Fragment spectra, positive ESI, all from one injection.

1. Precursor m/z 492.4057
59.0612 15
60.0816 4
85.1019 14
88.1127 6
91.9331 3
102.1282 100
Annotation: Tentative composition C30H54NO4+. It comes off at 372 s.
Fragment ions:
85.1019 C6H13+
88.1127 C5H14N+
102.1282 C6H16N+

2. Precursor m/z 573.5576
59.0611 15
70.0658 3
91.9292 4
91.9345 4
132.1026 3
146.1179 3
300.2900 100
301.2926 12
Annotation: Tentative formulas, best first: C34H73N2O4+ 0.55. If C34H73N2O4+: peaks explained: 300.2900 C18H38NO2+, 59.0611 C2H7N2+. It comes off at 371 s.

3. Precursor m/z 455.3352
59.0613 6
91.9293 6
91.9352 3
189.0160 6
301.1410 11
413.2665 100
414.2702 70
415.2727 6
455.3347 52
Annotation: Composition C24H48NaO6+; not identified further. Another ion of the same compound would help confirm this. Some main peaks are unassigned, so the spectrum may be mixed. It comes off at 368 s.

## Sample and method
Species: Homo sapiens
Acquired on: Q-Exactive
Preparation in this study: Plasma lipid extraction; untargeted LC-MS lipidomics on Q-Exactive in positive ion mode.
Method: positive mode LC-MS, Q-Exactive
Material: plasma
Clinical group: early-stage lung cancer
Study: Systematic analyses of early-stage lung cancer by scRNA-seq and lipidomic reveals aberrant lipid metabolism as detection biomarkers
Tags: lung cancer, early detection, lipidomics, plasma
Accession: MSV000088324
